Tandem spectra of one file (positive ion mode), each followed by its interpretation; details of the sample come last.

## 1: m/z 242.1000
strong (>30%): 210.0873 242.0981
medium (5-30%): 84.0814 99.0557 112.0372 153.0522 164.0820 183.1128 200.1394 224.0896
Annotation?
Mass differences fit H2O to 224.0896. Low-mass fragments fit 99.0557 C4H7N2O+. tR 6.8 min.

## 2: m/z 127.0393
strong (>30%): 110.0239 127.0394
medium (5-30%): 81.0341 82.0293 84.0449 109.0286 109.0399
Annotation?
Composition C6H7O3+; not identified further. tR 6.3 min.

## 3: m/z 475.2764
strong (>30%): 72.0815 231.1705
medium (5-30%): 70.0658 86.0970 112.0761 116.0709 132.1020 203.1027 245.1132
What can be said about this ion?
Ion formula probably C21H39N4O8+. tR 6.6 min.
Assigned peaks: 245.1132 C10H17N2O5+ | 231.1705 C11H23N2O3+ | 203.1027 C8H15N2O4+ | 132.1020 C6H14NO2+ | 116.0709 C5H10NO2+ | 112.0761 C6H10NO+ | 86.0970 C5H12N+ | 72.0815 C4H10N+ | 70.0658 C4H8N+

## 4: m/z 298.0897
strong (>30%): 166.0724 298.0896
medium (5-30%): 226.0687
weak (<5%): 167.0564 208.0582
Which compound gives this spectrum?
Composition C11H17NNaO7+; not identified further. Another ion of the same compound would help confirm this. tR 6.1 min.

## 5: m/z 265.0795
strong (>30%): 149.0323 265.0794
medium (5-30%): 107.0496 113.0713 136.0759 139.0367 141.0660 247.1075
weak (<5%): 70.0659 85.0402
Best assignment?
Likely Thymidine, Cc1cn(C2CC(O)C(CO)O2)c(=O)[nH]c1=O (C10H14N2O5, [M+Na]+). Class: Pyrimidine nucleosides. tR 6.1 min.
Possible structures for C10H14N2O5 [M+Na]+ (probability): Thymidine, Cc1cn(C2CC(O)C(CO)O2)c(=O)[nH]c1=O (0.70) | Cc1cn(C2OCC(O)C2CO)c(=O)nc1O (0.04) | something else (0.26)
Assigned peaks: 265.0794 C10H14N2NaO5+ (precursor) | 149.0323 C5H6N2NaO2+ loss of C5H8O3 | 141.0660 C6H9N2O2+ loss of C4H5NaO3 | 139.0367 C5H8NaO3+ loss of C5H6N2O2 | 136.0759 C8H10NO+ loss of C2H4NNaO4 | 113.0713 C5H9N2O+ loss of C5H5NaO4 | 107.0496 C7H7O+ loss of C3H7N2NaO4 | 85.0402 C3H5N2O+ loss of C7H9NaO4 | 70.0659 C4H8N+ loss of C6H6NNaO5

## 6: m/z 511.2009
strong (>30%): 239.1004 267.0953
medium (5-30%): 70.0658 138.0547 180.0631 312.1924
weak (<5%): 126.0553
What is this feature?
Ion formula probably C20H32N4NaO10+. tR 6.9 min.
Assigned peaks: 312.1924 C15H26N3O4+ loss of C5H6NNaO6 | 267.0953 C10H16N2NaO5+ | 239.1004 C9H16N2NaO4+ | 180.0631 C7H11NNaO3+ | 138.0547 C7H8NO2+ | 126.0553 C6H8NO2+ | 70.0658 C4H8N+

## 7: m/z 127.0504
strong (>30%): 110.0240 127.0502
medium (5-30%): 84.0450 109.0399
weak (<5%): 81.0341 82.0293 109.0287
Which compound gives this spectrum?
Likely Thymine, Cc1cnc(O)nc1O (C5H6N2O2, [M+H]+). Class: Diazines. tR 6.2 min.
Possible structures for C5H6N2O2 [M+H]+ (probability): Thymine, Cc1cnc(O)nc1O (0.88) | something else (0.12)
Assigned peaks: 127.0502 C5H7N2O2+ (precursor) | 110.0240 C5H4NO2+ loss of NH3 | 109.0399 C5H5N2O+ loss of H2O | 84.0450 C4H6NO+ loss of HNCO | 82.0293 C4H4NO+ loss of CH3NO

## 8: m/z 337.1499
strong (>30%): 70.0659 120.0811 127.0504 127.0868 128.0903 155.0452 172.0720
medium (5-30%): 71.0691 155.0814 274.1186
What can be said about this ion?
Tentatively Gly-Asn-Phe, NCC(=O)NC(CC(N)=O)C(=O)NC(Cc1ccccc1)C(=O)O or a related isomer (C15H20N4O5, [M+H]+). tR 6.0 min.
Possible structures for C15H20N4O5 [M+H]+ (probability): Gly-Asn-Phe, NCC(=O)NC(CC(N)=O)C(=O)NC(Cc1ccccc1)C(=O)O (0.65) | something else (0.35)
Assigned peaks: 274.1186 C14H16N3O3+ loss of CH5NO2 | 172.0720 C6H10N3O3+ loss of C9H11NO2 | 155.0814 C7H11N2O2+ loss of C8H10N2O3 | 155.0452 C6H7N2O3+ loss of C9H14N2O2 | 127.0868 C6H11N2O+ | 127.0504 C5H7N2O2+ | 120.0811 C8H10N+ | 70.0659 C4H8N+

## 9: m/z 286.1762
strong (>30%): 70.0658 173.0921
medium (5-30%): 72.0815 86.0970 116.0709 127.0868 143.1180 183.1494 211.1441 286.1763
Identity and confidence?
Tentatively Ile-Pro-Gly, CCC(C)C(N)C(=O)N1CCCC1C(=O)NCC(=O)O or a related isomer (C13H23N3O4, [M+H]+). Class: Carboxylic acids and derivatives. tR 6.3 min.
Possible structures for C13H23N3O4 [M+H]+ (probability): Leu-Pro-Gly, CC(C)CC(N)C(=O)N1CCCC1C(=O)NCC(=O)O (0.30) | Ile-Pro-Gly, CCC(C)C(N)C(=O)N1CCCC1C(=O)NCC(=O)O (0.10) | something else (0.60)
Assigned peaks: 286.1763 C13H24N3O4+ (precursor) | 211.1441 C11H19N2O2+ loss of C2H5NO2 | 183.1494 C10H19N2O+ loss of C3H5NO3 | 173.0921 C7H13N2O3+ loss of C6H11NO | 143.1180 C7H15N2O+ loss of C6H9NO3 | 127.0868 C6H11N2O+ loss of C7H13NO3 | 116.0709 C5H10NO2+ loss of C8H14N2O2 | 86.0970 C5H12N+ | 72.0815 C4H10N+ | 70.0658 C4H8N+

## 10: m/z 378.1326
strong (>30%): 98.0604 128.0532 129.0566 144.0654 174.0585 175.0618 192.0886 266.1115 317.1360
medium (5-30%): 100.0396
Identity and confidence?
Ion formula probably C14H24N3O7S+. tR 6.7 min.
Assigned peaks: 192.0886 C10H12N2O2+• | 174.0585 C7H12NO2S+ | 144.0654 C6H10NO3+ | 129.0566 C9H7N+• | 128.0532 C6H10NS+ | 100.0396 C4H6NO2+ | 98.0604 C5H8NO+

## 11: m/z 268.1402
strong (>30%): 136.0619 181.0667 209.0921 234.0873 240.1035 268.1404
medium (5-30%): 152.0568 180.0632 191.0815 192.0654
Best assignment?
Low-mass fragments fit 136.0619 C5H6N5+. Often a marker: 136.0619 (protonated adenine); isomers are possible. tR 6.6 min.

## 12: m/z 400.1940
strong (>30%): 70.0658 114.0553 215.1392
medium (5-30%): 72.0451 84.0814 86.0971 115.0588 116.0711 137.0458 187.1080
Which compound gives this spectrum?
Low-mass fragments fit 137.0458 C5H5N4O+, 116.0711 C5H10NO2+, 114.0553 C5H8NO2+. tR 6.7 min.

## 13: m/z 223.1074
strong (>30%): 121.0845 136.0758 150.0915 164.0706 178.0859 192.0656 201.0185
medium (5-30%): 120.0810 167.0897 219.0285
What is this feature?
Likely formula C11H14N2O3 ([M+H]+, ion C11H15N2O3+). tR 6.2 min.
Possible structures for C11H14N2O3 [M+H]+ (probability): Glycyl-phenylalanine, NCC(=O)NC(Cc1ccccc1)C(=O)O (0.14) | something else (0.86)
Assigned peaks: 192.0656 C10H10NO3+ loss of CH5N | 178.0859 C10H12NO2+ loss of CH3NO | 164.0706 C9H10NO2+ loss of C2H5NO | 150.0915 C9H12NO+ loss of C2H3NO2 | 136.0758 C8H10NO+ loss of C3H5NO2 | 120.0810 C8H10N+ loss of C3H5NO3

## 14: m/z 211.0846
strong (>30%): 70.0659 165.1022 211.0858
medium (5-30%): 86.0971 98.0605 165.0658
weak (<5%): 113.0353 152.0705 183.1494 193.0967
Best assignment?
Mass differences fit C2H8NO4P to 70.0659. Low-mass fragments fit 152.0705 C8H10NO2+, 98.0605 C5H8NO+. tR 6.8 min.

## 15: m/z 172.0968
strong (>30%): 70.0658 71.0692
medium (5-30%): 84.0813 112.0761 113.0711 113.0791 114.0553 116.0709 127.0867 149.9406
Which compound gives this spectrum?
Likely formula C8H13NO3 ([M+H]+, ion C8H14NO3+). tR 6.4 min.
Assigned peaks: 116.0709 C5H10NO2+ loss of C3H4O | 114.0553 C5H8NO2+ loss of C3H6O | 112.0761 C6H10NO+ loss of C2H4O2 | 84.0813 C5H10N+ loss of C3H4O3 | 70.0658 C4H8N+ loss of C4H6O3

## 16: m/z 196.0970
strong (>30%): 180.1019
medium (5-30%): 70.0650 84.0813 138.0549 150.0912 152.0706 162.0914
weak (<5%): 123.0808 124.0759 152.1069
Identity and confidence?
Composition C10H14NO3+; not identified further. tR 6.4 min.

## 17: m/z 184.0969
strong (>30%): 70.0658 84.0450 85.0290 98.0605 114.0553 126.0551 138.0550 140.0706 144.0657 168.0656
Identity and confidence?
Ion formula probably C9H14NO3+. tR 6.8 min.
Assigned peaks: 168.0656 C8H10NO3+ loss of CH4 | 144.0657 C6H10NO3+ loss of C3H4 | 140.0706 C7H10NO2+ loss of C2H4O | 138.0550 C7H8NO2+ loss of C2H6O | 126.0551 C6H8NO2+ loss of C3H6O | 114.0553 C5H8NO2+ loss of C4H6O | 98.0605 C5H8NO+ loss of C4H6O2 | 85.0290 C4H5O2+ loss of C5H9NO | 84.0450 C4H6NO+ loss of C5H8O2 | 70.0658 C4H8N+ loss of C5H6O3

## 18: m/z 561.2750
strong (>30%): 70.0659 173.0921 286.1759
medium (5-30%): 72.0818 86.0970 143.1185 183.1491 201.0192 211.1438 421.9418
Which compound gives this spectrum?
Low-mass fragments fit 173.0921 C7H13N2O3+, 143.1185 C7H15N2O+. tR 6.0 min.

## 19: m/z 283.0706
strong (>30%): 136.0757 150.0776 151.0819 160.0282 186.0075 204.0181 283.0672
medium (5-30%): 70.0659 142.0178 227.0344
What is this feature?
Low-mass fragments fit 150.0776 C6H8N5+, 136.0757 C8H10NO+. Often a marker: 136.0757 (tyrosine immonium); isomers are possible. tR 6.8 min.

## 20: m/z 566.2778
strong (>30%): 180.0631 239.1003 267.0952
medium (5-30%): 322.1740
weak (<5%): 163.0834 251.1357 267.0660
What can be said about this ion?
Likely formula C24H41N5O9 ([M+Na]+, ion C24H41N5NaO9+). Another ion of the same compound would help confirm this. tR 6.4 min.
Assigned peaks: 322.1740 C14H25N3NaO4+ | 267.0952 C10H16N2NaO5+ | 251.1357 C8H19N4O5+ | 239.1003 C9H16N2NaO4+ | 180.0631 C7H11NNaO3+

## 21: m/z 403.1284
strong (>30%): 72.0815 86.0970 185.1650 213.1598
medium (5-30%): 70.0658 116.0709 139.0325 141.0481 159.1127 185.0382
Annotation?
Low-mass fragments fit 159.1127 C7H15N2O2+, 116.0709 C5H10NO2+, 86.0970 C5H12N+. Often a marker: 86.0970 (leucine or isoleucine immonium); isomers are possible. tR 6.7 min.

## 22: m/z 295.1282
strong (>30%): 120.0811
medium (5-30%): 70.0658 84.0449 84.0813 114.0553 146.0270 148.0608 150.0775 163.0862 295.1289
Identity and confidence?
Mass differences fit C5H8O4 to 163.0862. Low-mass fragments fit 150.0775 C6H8N5+, 148.0608 C5H10NO4+, 120.0811 C8H10N+, 114.0553 C5H8NO2+, 84.0813 C5H10N+, 84.0449 C4H6NO+. Often a marker: 120.0811 (phenylalanine immonium), 84.0813 (lysine or pipecolate immonium); isomers are possible. Ranked ion formulas (unconfirmed): C14H19N2O5+, score 0.20. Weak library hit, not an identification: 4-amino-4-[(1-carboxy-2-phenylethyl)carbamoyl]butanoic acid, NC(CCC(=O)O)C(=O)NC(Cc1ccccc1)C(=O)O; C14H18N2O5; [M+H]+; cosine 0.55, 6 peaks. tR 6.4 min.

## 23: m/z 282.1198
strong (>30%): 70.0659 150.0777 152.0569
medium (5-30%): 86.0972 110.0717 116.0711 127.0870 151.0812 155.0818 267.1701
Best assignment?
Likely formula C11H15N5O4 ([M+H]+, ion C11H16N5O4+). tR 6.6 min.
Possible structures for C11H15N5O4 [M+H]+ (probability): 1-Methyladenosine, Cn1cnc2c(ncn2C2OC(CO)C(O)C2O)c1=N (0.27) | 8-Methyladenosine, Cc1nc2c(N)ncnc2n1C1OC(CO)C(O)C1O (0.06) | N6-Methyladenosine, CNc1ncnc2c1ncn2C1OC(CO)C(O)C1O (0.04) | something else (0.63)
Assigned peaks: 155.0818 C7H11N2O2+ loss of C4H5N3O2 | 152.0569 C5H6N5O+ loss of C6H10O3 | 150.0777 C6H8N5+ loss of C5H8O4 | 127.0870 C6H11N2O+ loss of C5H5N3O3 | 116.0711 C5H10NO2+ loss of C6H6N4O2 | 110.0717 C5H8N3+ loss of C6H8N2O4 | 86.0972 C5H12N+ loss of C6H4N4O4 | 70.0659 C4H8N+

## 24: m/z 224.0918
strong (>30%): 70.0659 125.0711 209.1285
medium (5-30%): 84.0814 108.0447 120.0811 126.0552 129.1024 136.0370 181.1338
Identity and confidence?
Ion formula probably C11H14NO4+. Some main peaks are unassigned, so the spectrum may be mixed. tR 6.3 min.

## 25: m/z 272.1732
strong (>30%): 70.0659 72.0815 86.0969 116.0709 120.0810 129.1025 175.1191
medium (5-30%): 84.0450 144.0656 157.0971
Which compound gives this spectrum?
Ion formula probably C11H22N5O3+. tR 6.5 min.
Assigned peaks: 175.1191 C6H15N4O2+ loss of C5H7NO | 157.0971 C7H13N2O2+ loss of C4H9N3O | 144.0656 C6H10NO3+ loss of C5H12N4 | 129.1025 C6H13N2O+ loss of C5H9N3O2 | 120.0810 C8H10N+ loss of C3H12N4O3 | 116.0709 C5H10NO2+ loss of C6H12N4O | 86.0969 C5H12N+ loss of C6H10N4O3 | 84.0450 C4H6NO+ loss of C7H16N4O2 | 72.0815 C4H10N+ | 70.0659 C4H8N+

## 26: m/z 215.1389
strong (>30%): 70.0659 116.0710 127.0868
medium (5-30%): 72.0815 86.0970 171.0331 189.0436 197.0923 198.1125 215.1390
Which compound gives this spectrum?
Likely formula C10H18N2O3 ([M+H]+, ion C10H19N2O3+). Class: Carboxylic acids and derivatives. tR 6.2 min.
Assigned peaks: 215.1390 C10H19N2O3+ (precursor) | 198.1125 C10H16NO3+ loss of NH3 | 127.0868 C6H11N2O+ loss of C4H8O2 | 116.0710 C5H10NO2+ loss of C5H9NO | 86.0970 C5H12N+ loss of C5H7NO3 | 72.0815 C4H10N+ loss of C6H9NO3 | 70.0659 C4H8N+ loss of C6H11NO3

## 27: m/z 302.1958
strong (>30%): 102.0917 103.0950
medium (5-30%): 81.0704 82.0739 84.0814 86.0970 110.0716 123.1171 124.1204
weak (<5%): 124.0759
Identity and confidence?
Tentatively CC1(C)CC(OC(=O)CCC(=O)O)CC(C)(C)N1CCO (C15H27NO5, [M+H]+). tR 6.2 min.
Possible structures for C15H27NO5 [M+H]+ (probability): CC1(C)CC(OC(=O)CCC(=O)O)CC(C)(C)N1CCO (0.62) | CC1(C)CC(O)CC(C)(C)N1CCOC(=O)CCC(=O)O (0.05) | CCON1C(C)(C)CC(OC(=O)CCC(=O)O)CC1(C)C (0.04) | CC(O)N1C(C)(C)CC(OC(=O)CCC(=O)O)CC1(C)C (0.03) | something else (0.26)
Assigned peaks: 124.0759 C7H10NO+ loss of C8H18O4 | 123.1171 C9H15+ loss of C6H13NO5 | 102.0917 C5H12NO+ | 86.0970 C5H12N+ | 84.0814 C5H10N+ | 81.0704 C6H9+

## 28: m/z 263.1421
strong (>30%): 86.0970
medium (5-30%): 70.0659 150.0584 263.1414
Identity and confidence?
Likely formula C11H22N2O3S ([M+H]+, ion C11H23N2O3S+). Class: Carboxylic acids and derivatives. tR 6.8 min.
Possible structures for C11H22N2O3S [M+H]+ (probability): Leu-met, CSCCC(NC(=O)C(N)CC(C)C)C(=O)O (0.17) | H-Ile-Met-OH, CCC(C)C(N)C(=O)NC(CCSC)C(=O)O (0.07) | something else (0.76)
Assigned peaks: 263.1414 C11H23N2O3S+ (precursor) | 150.0584 C5H12NO2S+ loss of C6H11NO | 86.0970 C5H12N+ loss of C6H11NO3S | 70.0659 C4H8N+ loss of C7H15NO3S

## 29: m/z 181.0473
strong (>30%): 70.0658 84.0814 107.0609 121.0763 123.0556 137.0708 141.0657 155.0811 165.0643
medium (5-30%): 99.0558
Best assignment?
Low-mass fragments fit 123.0556 C6H7N2O+, 107.0609 C6H7N2+, 99.0558 C4H7N2O+. tR 6.2 min.

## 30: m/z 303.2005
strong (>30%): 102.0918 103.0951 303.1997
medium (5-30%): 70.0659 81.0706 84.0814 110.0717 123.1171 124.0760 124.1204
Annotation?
Low-mass fragments fit 123.1171 C9H15+, 102.0918 C5H12NO+. tR 6.3 min.

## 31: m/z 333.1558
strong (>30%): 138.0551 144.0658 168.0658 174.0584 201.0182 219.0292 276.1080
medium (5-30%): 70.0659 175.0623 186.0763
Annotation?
Low-mass fragments fit 168.0658 C8H10NO3+, 144.0658 C6H10NO3+, 138.0551 C7H8NO2+. tR 5.9 min.

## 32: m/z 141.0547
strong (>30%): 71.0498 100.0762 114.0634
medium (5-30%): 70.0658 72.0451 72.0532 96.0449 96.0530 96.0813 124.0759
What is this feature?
Low-mass fragments fit 96.0449 C5H6NO+. tR 6.1 min.

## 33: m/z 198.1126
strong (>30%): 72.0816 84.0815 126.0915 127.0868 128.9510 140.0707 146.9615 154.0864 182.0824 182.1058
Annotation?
Ion formula probably C10H16NO3+. tR 6.9 min.

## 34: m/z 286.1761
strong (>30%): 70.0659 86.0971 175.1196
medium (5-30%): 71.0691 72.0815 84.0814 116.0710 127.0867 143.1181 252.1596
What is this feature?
Ion formula probably C13H24N3O4+. tR 6.9 min.
Assigned peaks: 143.1181 C7H15N2O+ loss of C6H9NO3 | 127.0867 C6H11N2O+ loss of C7H13NO3 | 116.0710 C5H10NO2+ loss of C8H14N2O2 | 86.0971 C5H12N+ | 84.0814 C5H10N+ | 72.0815 C4H10N+ | 70.0659 C4H8N+

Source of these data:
Sample origin: Streptomyces clavuligerus
Strain: ATCC 27064
Genotype: wild type
Data set: Streptomyces clavuligerus Lab
Tags: Specialized metabolites
Repository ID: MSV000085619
